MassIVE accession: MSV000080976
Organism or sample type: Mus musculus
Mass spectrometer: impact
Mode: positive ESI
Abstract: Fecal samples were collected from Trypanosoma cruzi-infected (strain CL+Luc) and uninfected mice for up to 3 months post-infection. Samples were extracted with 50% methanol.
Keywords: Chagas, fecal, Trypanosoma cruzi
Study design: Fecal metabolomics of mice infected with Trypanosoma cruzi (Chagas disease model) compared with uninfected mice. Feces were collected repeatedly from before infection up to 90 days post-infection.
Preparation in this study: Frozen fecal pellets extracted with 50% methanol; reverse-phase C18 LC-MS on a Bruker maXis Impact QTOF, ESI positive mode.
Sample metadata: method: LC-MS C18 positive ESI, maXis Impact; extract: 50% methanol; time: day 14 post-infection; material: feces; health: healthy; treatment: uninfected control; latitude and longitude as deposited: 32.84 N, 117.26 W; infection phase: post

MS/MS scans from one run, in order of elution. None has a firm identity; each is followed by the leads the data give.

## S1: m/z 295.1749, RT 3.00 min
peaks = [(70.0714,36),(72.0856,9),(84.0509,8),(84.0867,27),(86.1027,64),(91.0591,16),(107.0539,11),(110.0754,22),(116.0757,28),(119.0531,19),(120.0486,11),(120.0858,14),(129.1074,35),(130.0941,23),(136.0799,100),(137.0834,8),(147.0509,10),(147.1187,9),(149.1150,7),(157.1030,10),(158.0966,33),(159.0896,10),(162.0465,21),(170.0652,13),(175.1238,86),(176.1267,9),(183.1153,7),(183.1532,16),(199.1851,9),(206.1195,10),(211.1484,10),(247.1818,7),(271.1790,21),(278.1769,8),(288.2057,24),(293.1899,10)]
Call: Small ions: 147.1187 C11H15+.

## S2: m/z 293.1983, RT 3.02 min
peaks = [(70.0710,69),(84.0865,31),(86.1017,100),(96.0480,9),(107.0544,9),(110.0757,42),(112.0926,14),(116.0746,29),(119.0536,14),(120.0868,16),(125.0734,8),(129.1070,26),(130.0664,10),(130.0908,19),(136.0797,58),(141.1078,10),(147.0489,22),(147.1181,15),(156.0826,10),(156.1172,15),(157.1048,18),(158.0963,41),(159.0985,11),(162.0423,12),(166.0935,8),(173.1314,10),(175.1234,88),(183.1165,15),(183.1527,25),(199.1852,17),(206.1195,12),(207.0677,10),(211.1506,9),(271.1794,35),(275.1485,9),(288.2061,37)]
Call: Small ions: 156.0826 C11H10N+, 147.1181 C11H15+, 130.0664 C9H8N+.

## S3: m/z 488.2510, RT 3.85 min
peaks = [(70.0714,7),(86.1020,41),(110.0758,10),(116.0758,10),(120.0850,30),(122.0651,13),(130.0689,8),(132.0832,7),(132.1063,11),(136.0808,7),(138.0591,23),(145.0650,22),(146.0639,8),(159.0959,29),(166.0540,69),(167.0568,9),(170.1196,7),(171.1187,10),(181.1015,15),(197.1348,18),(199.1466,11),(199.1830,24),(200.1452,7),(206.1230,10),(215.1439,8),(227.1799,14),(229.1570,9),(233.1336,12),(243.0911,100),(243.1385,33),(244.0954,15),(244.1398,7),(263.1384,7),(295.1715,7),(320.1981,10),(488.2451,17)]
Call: Small ions: 171.1187 C13H15+.

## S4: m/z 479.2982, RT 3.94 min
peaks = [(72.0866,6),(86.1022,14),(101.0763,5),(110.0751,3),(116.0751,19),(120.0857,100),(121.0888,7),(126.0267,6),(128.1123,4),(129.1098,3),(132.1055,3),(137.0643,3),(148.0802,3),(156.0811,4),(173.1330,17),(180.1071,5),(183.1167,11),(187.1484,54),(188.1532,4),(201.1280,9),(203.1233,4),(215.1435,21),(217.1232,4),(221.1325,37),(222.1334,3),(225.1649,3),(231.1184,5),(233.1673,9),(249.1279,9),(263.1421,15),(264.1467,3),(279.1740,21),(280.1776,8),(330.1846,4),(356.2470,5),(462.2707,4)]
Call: Candidate ion formulas, none certain: C26H43N2O4S+, score 0.13.

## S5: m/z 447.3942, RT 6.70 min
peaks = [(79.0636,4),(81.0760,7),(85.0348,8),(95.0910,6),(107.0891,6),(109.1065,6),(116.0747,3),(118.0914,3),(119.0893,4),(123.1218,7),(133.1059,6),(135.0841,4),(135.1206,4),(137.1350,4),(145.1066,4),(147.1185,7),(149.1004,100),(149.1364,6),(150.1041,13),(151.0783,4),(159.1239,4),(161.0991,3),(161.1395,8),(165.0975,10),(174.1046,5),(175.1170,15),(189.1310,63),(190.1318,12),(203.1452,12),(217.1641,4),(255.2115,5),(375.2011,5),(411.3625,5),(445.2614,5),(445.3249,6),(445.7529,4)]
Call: Small ions: 161.1395 C6H17N4O+, 147.1185 C11H15+.

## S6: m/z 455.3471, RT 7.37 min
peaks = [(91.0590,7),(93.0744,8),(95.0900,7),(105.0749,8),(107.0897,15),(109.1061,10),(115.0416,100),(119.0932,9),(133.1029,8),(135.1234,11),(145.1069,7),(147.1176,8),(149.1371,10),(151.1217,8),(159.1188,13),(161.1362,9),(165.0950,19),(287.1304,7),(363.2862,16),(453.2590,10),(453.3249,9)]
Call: Small ions: 159.1188 C12H15+, 133.1029 C10H13+.

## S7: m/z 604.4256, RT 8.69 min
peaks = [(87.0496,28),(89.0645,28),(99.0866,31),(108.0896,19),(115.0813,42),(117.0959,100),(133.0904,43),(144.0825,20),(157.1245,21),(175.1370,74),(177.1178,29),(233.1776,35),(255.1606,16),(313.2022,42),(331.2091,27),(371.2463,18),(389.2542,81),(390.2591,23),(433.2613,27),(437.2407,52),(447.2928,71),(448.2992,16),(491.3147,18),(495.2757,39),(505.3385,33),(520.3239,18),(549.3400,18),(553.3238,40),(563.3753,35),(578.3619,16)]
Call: Small ions: 144.0825 C10H10N+.
